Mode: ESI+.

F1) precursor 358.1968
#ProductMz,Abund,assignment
86.0970,56,C5H12N+
116.0710,22,C5H10NO2+
132.1021,20,C6H14NO2+
181.0973,19,C9H13N2O2+
183.1493,11,C10H19N2O+
195.1227,13,C8H19O5+
209.0925,17,C10H13N2O3+
211.1441,10,C11H19N2O2+
215.1392,12,C10H19N2O3+
245.1133,100,C10H17N2O5+
305.1020,11,
323.1135,15,
341.1244,11,
358.2003,16,C16H28N3O6+ precursor
Interpretation: [M+H]+ of C16H27N3O6; a weak lead is Ile-Pro-Glu, CCC(C)C(N)C(=O)N1CCCC1C(=O)NC(CCC(=O)O)C(=O)O or something close to it. (p = 0.52). Eluted at 147 s.
Possible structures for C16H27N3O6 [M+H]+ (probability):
- Ile-Pro-Glu, CCC(C)C(N)C(=O)N1CCCC1C(=O)NC(CCC(=O)O)C(=O)O, p=14%
- Leu-Pro-Glu, CC(C)CC(N)C(=O)N1CCCC1C(=O)NC(CCC(=O)O)C(=O)O, p=14%
- not listed, p=72%

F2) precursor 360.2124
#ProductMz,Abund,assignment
86.0970,100,C5H12N+
132.1021,5,C6H14NO2+
183.1130,6,C9H15N2O2+
199.1805,42,C11H23N2O+
201.1236,7,C9H17N2O3+
227.1753,10,C12H23N2O2+
247.1291,7,C10H19N2O5+
261.1117,5,
279.0869,8,
297.0973,6,
307.0817,6,
307.1184,9,
325.0921,10,
325.1290,7,
Interpretation: C16H30N3O6+; most likely C16H29N3O6 as [M+H]+. No structure assigned. (p = 0.82). Eluted at 161 s.
Possible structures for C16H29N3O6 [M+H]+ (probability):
- Leu-Asp-Leu, CC(C)CC(N)C(=O)NC(CC(=O)O)C(=O)NC(CC(C)C)C(=O)O, p=14%
- Leu-Leu-Asp, CC(C)CC(N)C(=O)NC(CC(C)C)C(=O)NC(CC(=O)O)C(=O)O, p=13%
- Ile-Leu-Asp, CCC(C)C(N)C(=O)NC(CC(C)C)C(=O)NC(CC(=O)O)C(=O)O, p=8%
- Leu-Ile-Asp, CCC(C)C(NC(=O)C(N)CC(C)C)C(=O)NC(CC(=O)O)C(=O)O, p=7%
- Leu-Asp-Ile, CCC(C)C(NC(=O)C(CC(=O)O)NC(=O)C(N)CC(C)C)C(=O)O, p=6%
- not listed, p=52%

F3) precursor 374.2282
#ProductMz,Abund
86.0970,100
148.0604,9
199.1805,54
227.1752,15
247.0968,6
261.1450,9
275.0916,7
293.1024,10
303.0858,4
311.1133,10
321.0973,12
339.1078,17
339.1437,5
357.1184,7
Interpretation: Fragments with one fitting formula: 86.0970 C5H12N+. Candidate ion formulas, none certain: C17H32N3O6+ (score 0.16, explains 42%). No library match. Eluted at 169 s.

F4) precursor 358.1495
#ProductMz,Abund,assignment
84.0449,31,C4H6NO+
86.0970,95,C5H12N+
89.0602,33,C4H9O2+
103.0394,41,C4H7O3+
116.0709,31,C5H10NO2+
132.1020,98,C6H14NO2+
133.0860,24,C6H13O3+
181.0972,100,
209.0921,90,
229.1548,23,
277.1075,29,C15H17O5+ (loss of CH7NO3)
305.1021,30,C16H17O6+ (loss of 2 H2O + NH3)
323.1131,47,C16H19O7+ (loss of H2O + NH3)
341.1237,27,C16H21O8+ (loss of NH3)
Interpretation: Best ion formula, uncertain: C16H24NO8+. (p = 0.84). Eluted at 177 s.

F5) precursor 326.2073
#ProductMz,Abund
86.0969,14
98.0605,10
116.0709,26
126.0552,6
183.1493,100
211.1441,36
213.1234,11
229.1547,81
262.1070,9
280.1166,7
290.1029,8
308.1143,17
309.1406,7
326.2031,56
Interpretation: Candidate ion formulas, none certain: C16H28N3O4+ (score 0.74, explains 68%). Top candidate: [M+H]+ of C16H27N3O4. Under C16H28N3O4+: assigned ions: 229.1547 C11H21N2O3+, 213.1234 C10H17N2O3+, 211.1441 C11H19N2O2+, 183.1493 C10H19N2O+, 126.0552 C6H8NO2+, 116.0709 C5H10NO2+, 98.0605 C5H8NO+, 86.0969 C5H12N+. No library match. Eluted at 181 s.

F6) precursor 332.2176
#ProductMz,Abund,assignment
84.0449,3,
86.0970,10,C5H12N+
101.0714,15,C4H9N2O+
128.1071,9,C7H14NO+
129.1024,5,C6H13N2O+
173.1285,100,C8H17N2O2+
187.1441,9,C9H19N2O2+
201.1234,22,C9H17N2O3+
215.1385,3,
251.0910,4,
269.1018,3,
279.0862,3,
297.0965,6,
332.2224,14,C15H30N3O5+ precursor
Interpretation: C15H30N3O5+; most likely C15H29N3O5 as [M+H]+. No structure assigned. (p = 0.94). Eluted at 200 s.
Possible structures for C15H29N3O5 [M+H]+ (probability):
- Thr-Val-Leu, CC(C)CC(NC(=O)C(NC(=O)C(N)C(C)O)C(C)C)C(=O)O, p=21%
- Thr-Val-Ile, CCC(C)C(NC(=O)C(NC(=O)C(N)C(C)O)C(C)C)C(=O)O, p=9%
- not listed, p=70%

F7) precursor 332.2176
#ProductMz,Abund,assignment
86.0970,38,C5H12N+
87.0559,8,C3H7N2O+
128.1072,6,C7H14NO+
132.1019,6,C6H14NO2+
173.1286,100,C8H17N2O2+
201.1234,17,C9H17N2O3+
219.1341,4,C9H19N2O4+
233.1172,2,
251.1282,2,
269.1013,3,
279.1228,3,
297.0963,4,
297.1324,4,
332.2221,27,C15H30N3O5+ precursor
Interpretation: [M+H]+ of C15H29N3O5; a weak lead is Ser-Ile-Leu, CCC(C)C(NC(=O)C(N)CO)C(=O)NC(CC(C)C)C(=O)O or something close to it. Class: Carboxylic acids and derivatives. (p = 0.51). Eluted at 242 s.
Possible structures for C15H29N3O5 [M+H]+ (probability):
- Ser-Ile-Ile, CCC(C)C(NC(=O)C(NC(=O)C(N)CO)C(C)CC)C(=O)O, p=16%
- Ser-Ile-Leu, CCC(C)C(NC(=O)C(N)CO)C(=O)NC(CC(C)C)C(=O)O, p=10%
- Ser-Leu-Leu, CC(C)CC(NC(=O)C(CC(C)C)NC(=O)C(N)CO)C(=O)O, p=4%
- Ser-Leu-Ile, CCC(C)C(NC(=O)C(CC(C)C)NC(=O)C(N)CO)C(=O)O, p=4%
- not listed, p=66%

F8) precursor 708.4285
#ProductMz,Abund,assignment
116.0709,18,C5H10NO2+
169.1335,34,C9H17N2O+
171.1129,15,C8H15N2O2+
197.1287,51,C10H17N2O2+
199.1078,24,C9H15N2O3+
213.1235,100,C10H17N2O3+
280.1659,19,C14H22N3O3+
296.1964,27,C13H24N6O2+•
298.1761,59,C14H24N3O4+
369.2493,14,C17H37O8+
397.2450,54,
468.3173,15,C22H46NO9+
478.3023,22,
496.3133,60,C24H42N5O6+
Interpretation: [M+H]+ of C34H57N7O9; probably CC(C)C(NC(=O)C(NC(=O)C1CCCN1C(=O)C(N)C(C)O)C(C)C)C(=O)NC(C(=O)N1CCCC1C(=O)N1CCCC1C(=O)O)C(C)C or a near isomer. Class: Polypeptides. (p = 0.78). Eluted at 247 s.
Possible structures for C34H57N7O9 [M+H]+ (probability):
- CC(C)C(NC(=O)C(NC(=O)C1CCCN1C(=O)C(N)C(C)O)C(C)C)C(=O)NC(C(=O)N1CCCC1C(=O)N1CCCC1C(=O)O)C(C)C, p=78%
- not listed, p=22%

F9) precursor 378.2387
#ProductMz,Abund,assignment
86.0970,92,C5H12N+
120.0810,60,C8H10N+
166.0862,11,C9H12NO2+
185.1649,100,C10H21N2O+
213.1598,29,C11H21N2O2+
219.1491,23,C13H19N2O+
233.1652,9,C14H21N2O+
247.1445,5,C14H19N2O2+
265.1547,4,C14H21N2O3+
279.1702,7,C15H23N2O3+ (loss of C5H9NO)
332.1510,4,
360.1434,9,
360.1858,4,
361.1683,5,
Interpretation: [M+H]+ of C20H31N3O4; a weak lead is Ile-Val-Phe, CCC(C)C(N)C(=O)NC(C(=O)NC(Cc1ccccc1)C(=O)O)C(C)C or something close to it. Class: Polypeptides. (p = 0.52). Eluted at 297 s.
Possible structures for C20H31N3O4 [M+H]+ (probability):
- Ile-Val-Phe, CCC(C)C(N)C(=O)NC(C(=O)NC(Cc1ccccc1)C(=O)O)C(C)C, p=13%
- Leu-Val-Phe, CC(C)CC(N)C(=O)NC(C(=O)NC(Cc1ccccc1)C(=O)O)C(C)C, p=10%
- Val-Leu-Phe, CC(C)CC(NC(=O)C(N)C(C)C)C(=O)NC(Cc1ccccc1)C(=O)O, p=7%
- Val-Ile-Phe, CCC(C)C(NC(=O)C(N)C(C)C)C(=O)NC(Cc1ccccc1)C(=O)O, p=6%
- not listed, p=64%

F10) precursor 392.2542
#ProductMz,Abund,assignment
86.0970,100,C5H12N+
120.0810,63,C8H10N+
149.0232,5,C8H5O3+
166.0864,3,
199.1806,31,C11H23N2O+
227.1756,9,C12H23N2O2+
233.1648,40,C14H21N2O+
261.1596,9,C15H21N2O2+
279.1700,4,
357.1328,4,
357.1707,3,
374.1600,5,
375.1411,6,
375.1872,3,
Interpretation: [M+H]+ of C21H33N3O4; a weak lead is Leu-Leu-Phe, CC(C)CC(N)C(=O)NC(CC(C)C)C(=O)NC(Cc1ccccc1)C(=O)O or something close to it. Class: Polypeptides. (p = 0.52). Eluted at 326 s.
Possible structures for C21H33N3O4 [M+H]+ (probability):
- Leu-Leu-Phe, CC(C)CC(N)C(=O)NC(CC(C)C)C(=O)NC(Cc1ccccc1)C(=O)O, p=21%
- Ile-Leu-Phe, CCC(C)C(N)C(=O)NC(CC(C)C)C(=O)NC(Cc1ccccc1)C(=O)O, p=5%
- Leu-Ile-Phe, CCC(C)C(NC(=O)C(N)CC(C)C)C(=O)NC(Cc1ccccc1)C(=O)O, p=5%
- Ile-Ile-Phe, CCC(C)C(N)C(=O)NC(C(=O)NC(Cc1ccccc1)C(=O)O)C(C)CC, p=4%
- not listed, p=65%

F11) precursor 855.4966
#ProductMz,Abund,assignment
126.0553,7,C6H8NO2+
169.1336,20,C9H17N2O+
171.1130,9,C8H15N2O2+
197.1285,26,C10H17N2O2+
199.1077,14,C9H15N2O3+
263.1389,67,C14H19N2O3+
280.1656,12,C14H22N3O3+
296.1963,15,C13H24N6O2+•
298.1761,38,C14H24N3O4+
360.1917,100,
369.2492,10,C17H37O8+
397.2447,27,
478.3012,9,
496.3121,20,C23H46NO10+
Interpretation: [M+H]+ of C43H66N8O10; a weak lead is CC(C)C(NC(=O)C(NC(=O)C1CCCN1C(=O)C(N)C(C)O)C(C)C)C(=O)NC(C(=O)N1CCCC1C(=O)N1CCCC1C(=O)NC(Cc1ccccc1)C(=O)O)C(C)C or something close to it. Class: Polypeptides. (p = 0.64). Eluted at 341 s.
Possible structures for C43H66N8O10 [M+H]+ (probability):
- CC(C)C(NC(=O)C(NC(=O)C1CCCN1C(=O)C(N)C(C)O)C(C)C)C(=O)NC(C(=O)N1CCCC1C(=O)N1CCCC1C(=O)NC(Cc1ccccc1)C(=O)O)C(C)C, p=64%
- not listed, p=36%

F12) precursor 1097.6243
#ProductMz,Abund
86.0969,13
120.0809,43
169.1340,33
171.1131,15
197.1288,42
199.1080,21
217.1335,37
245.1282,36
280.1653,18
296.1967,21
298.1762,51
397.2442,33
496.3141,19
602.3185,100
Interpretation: Fragments with one fitting formula: 171.1131 C8H15N2O2+, 169.1340 C9H17N2O+, 120.0809 C8H10N+, 86.0969 C5H12N+. Formula: undetermined. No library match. Eluted at 376 s.

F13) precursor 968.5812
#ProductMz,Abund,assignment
120.0810,22,C8H10N+
169.1336,22,C9H17N2O+
197.1285,26,C10H17N2O2+
199.1079,13,C9H15N2O3+
217.1338,22,C13H17N2O+
245.1284,16,C14H17N2O2+
279.1707,11,C15H23N2O3+
280.1654,11,C14H22N3O3+
296.1964,12,C13H24N6O2+•
298.1764,30,C14H24N3O4+
376.2240,13,C20H30N3O4+
397.2443,22,
473.2758,100,
496.3133,12,
Interpretation: [M+H]+ of C49H77N9O11; a weak lead is CC(C)CC(NC(=O)C(Cc1ccccc1)NC(=O)C1CCCN1C(=O)C1CCCN1C(=O)C(NC(=O)C(NC(=O)C(NC(=O)C1CCCN1C(=O)C(N)C(C)O)C(C)C)C(C)C)C(C)C)C(=O)O or something close to it. Class: Polypeptides. (p = 0.51). Eluted at 393 s.
Possible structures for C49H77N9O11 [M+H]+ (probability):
- CC(C)CC(NC(=O)C(Cc1ccccc1)NC(=O)C1CCCN1C(=O)C1CCCN1C(=O)C(NC(=O)C(NC(=O)C(NC(=O)C1CCCN1C(=O)C(N)C(C)O)C(C)C)C(C)C)C(C)C)C(=O)O, p=29%
- not listed, p=71%

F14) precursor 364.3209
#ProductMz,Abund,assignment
91.0547,31,C7H7+
238.2527,5,C16H32N+
254.2476,10,C16H32NO+
255.1383,2,
256.2634,7,C16H34NO+
272.2584,10,C16H34NO2+ (loss of C7H8)
283.1661,3,
301.1433,4,
329.1387,5,
329.1753,5,
346.1668,3,
347.1486,8,
347.1860,6,
364.3211,100,C23H42NO2+ precursor
Interpretation: C23H42NO2+; most likely C23H42NO2 as [M]+. No structure assigned. Class: Benzene and substituted derivatives. (p = 0.85). Eluted at 406 s.

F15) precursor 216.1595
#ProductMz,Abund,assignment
81.0705,15,C6H9+
83.0861,17,C6H11+
86.0970,100,C5H12N+
95.0860,10,C7H11+
97.1016,16,C7H13+
107.0859,14,C8H11+
121.1014,17,C9H13+ (loss of C2H9NO3)
128.1071,63,C7H14NO+ from *CN(CCCC)C(C)=O
139.1117,9,C9H15O+ (loss of C2H7NO2)
163.1481,36,
170.1175,94,C9H16NO2+ (loss of C2H6O)
174.1488,12,C9H20NO2+ (loss of C2H2O)
181.1587,17,
184.1332,16,C10H18NO2+ (loss of CH4O)
Interpretation: [M+H]+ of C11H21NO3, probably Ethyl 3-(N-butylacetamido)propionate, CCCCN(CCC(=O)OCC)C(C)=O. Class: Carboxylic acids and derivatives. (p = 0.88). Eluted at 406 s.
Possible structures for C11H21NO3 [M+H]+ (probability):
- Ethyl 3-(N-butylacetamido)propionate, CCCCN(CCC(=O)OCC)C(C)=O, p=88%
- not listed, p=12%

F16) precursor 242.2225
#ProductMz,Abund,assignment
81.0702,1,C6H9+
95.0859,1,C7H11+
107.0858,1,C8H11+
111.0443,1,
140.1182,17,C7H14N3+
141.1387,2,C8H17N2+
154.1338,12,C8H16N3+ (loss of C5H12O)
161.1321,1,
181.1222,1,
207.1379,1,
210.1967,5,C12H24N3+ (loss of CH4O)
224.1655,1,
225.1488,1,
242.2226,100,C13H28N3O+ precursor
Interpretation: C13H28N3O+; most likely C13H27N3O as [M+H]+. No structure assigned. (p = 0.84). Eluted at 423 s.

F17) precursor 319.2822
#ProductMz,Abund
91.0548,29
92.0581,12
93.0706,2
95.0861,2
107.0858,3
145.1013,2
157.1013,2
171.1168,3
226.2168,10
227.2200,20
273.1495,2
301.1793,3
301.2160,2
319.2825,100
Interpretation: C21H36NO+; most likely C21H36NO as [M]+. No structure assigned. Class: Benzene and substituted derivatives. What was isolated is the M+1 isotope of that ion. (p = 0.79). Eluted at 467 s.

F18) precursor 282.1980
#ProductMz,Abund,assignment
81.0704,1,
91.0547,59,C7H7+
95.0861,1,
109.1017,1,
154.1589,1,
190.1357,29,C10H21ClN+ (loss of C7H8)
219.1379,2,
247.1323,2,
265.1433,3,
282.1979,100,C17H29ClN+ precursor
Interpretation: Best ion formula, uncertain: C17H29ClN+. Class: Benzene and substituted derivatives. (p = 0.52). Eluted at 473 s.

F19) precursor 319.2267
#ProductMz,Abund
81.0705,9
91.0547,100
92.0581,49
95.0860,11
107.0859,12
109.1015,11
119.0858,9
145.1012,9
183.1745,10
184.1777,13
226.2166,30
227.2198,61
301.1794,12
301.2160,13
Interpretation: The ion is C20H31O3+. Eluted at 515 s.

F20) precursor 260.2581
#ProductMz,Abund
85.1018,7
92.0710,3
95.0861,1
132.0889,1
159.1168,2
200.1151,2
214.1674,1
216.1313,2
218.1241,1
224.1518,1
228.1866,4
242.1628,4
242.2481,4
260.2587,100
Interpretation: C15H34NO2+; most likely C15H33NO2 as [M+H]+. No structure assigned. Eluted at 562 s.

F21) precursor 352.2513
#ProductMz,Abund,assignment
81.0705,27,C6H9+
91.0548,16,C7H7+
95.0860,29,C7H11+
105.9961,11,C2H4NO2S+
109.1015,21,C8H13+
123.1169,10,C9H15+
124.0065,66,C2H6NO3S+
213.1482,31,
227.1640,28,
252.2685,12,C17H34N+ (loss of H4O4S)
311.1259,11,
317.2114,16,
334.2412,100,C17H36NO3S+ (loss of H2O)
352.2497,29,C17H38NO4S+ precursor
Interpretation: C17H38NO4S+; most likely C17H37NO4S as [M+H]+. No structure assigned. Class: Organic sulfonic acids and derivatives. (p = 0.90). Eluted at 583 s.
Possible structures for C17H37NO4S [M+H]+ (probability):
- Capnine, CC(C)CCCCCCCCCCCC(O)C(N)CS(=O)(=O)O, p=30%
- CCCCCCCCCCCCCCC(O)C(N)CS(=O)(=O)O (in silico), p=8%
- not listed, p=62%

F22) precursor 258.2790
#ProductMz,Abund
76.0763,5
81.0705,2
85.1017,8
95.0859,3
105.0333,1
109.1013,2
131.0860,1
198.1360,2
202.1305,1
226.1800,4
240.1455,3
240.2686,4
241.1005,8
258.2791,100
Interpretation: C16H36NO+; most likely C16H35NO as [M+H]+. No structure assigned. Eluted at 592 s.

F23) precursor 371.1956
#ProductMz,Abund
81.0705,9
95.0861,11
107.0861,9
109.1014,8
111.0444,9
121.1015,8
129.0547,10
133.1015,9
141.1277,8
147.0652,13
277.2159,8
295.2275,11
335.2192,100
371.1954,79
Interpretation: Precursor loses HCl to 335.2192. Fragments with one fitting formula: 141.1277 C9H17O+, 133.1015 C10H13+, 129.0547 C6H9O3+, 121.1015 C9H13+, 111.0444 C6H7O2+, 109.1014 C8H13+, 107.0861 C8H11+, 95.0861 C7H11+, 81.0705 C6H9+. Formula: undetermined. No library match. Eluted at 602 s.

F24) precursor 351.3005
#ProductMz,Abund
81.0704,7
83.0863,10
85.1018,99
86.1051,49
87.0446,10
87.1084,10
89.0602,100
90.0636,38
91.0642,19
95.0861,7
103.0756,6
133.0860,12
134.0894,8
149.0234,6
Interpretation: Fragments with one fitting formula: 133.0860 C6H13O3+, 103.0756 C5H11O2+, 95.0861 C7H11+, 89.0602 C4H9O2+, 87.0446 C4H7O2+, 85.1018 C6H13+, 83.0863 C6H11+, 81.0704 C6H9+. Formula: undetermined. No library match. Eluted at 634 s.

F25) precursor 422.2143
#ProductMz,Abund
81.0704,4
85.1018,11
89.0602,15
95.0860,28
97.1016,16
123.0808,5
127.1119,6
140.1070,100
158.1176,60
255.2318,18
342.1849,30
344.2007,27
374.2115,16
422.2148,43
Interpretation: Precursor loses CH4S to 374.2115. Fragments with one fitting formula: 158.1176 C8H16NO2+, 140.1070 C8H14NO+, 127.1119 C8H15O+, 123.0808 C8H11O+, 97.1016 C7H13+, 95.0860 C7H11+, 89.0602 C4H9O2+, 85.1018 C6H13+. Candidate ion formulas, none certain: C18H36N3O4S2+ (score 0.46, explains 97%). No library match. Eluted at 659 s.

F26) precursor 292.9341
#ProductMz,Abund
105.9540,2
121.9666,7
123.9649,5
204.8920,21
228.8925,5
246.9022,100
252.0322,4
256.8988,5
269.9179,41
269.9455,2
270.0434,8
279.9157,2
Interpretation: Reads as inorganic or metal-containing ion. (p = 0.80). Eluted at 773 s.

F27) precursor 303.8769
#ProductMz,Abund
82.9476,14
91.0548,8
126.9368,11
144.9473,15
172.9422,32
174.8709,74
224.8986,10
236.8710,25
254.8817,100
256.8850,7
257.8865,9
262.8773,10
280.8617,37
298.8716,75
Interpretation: Reads as inorganic or metal-containing ion. (p = 0.80). Eluted at 788 s.

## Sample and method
Source given for the study: environmental samples
MS platform: Q Exactive
Preparation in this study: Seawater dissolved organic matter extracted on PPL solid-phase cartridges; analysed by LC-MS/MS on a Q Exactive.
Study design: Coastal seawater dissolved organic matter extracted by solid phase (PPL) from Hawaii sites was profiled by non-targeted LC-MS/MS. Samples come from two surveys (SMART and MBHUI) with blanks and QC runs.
This injection: setting: coastal survey (MBHUI); extract: PPL solid phase extraction; material: seawater dissolved organic matter (PPL extract)
Data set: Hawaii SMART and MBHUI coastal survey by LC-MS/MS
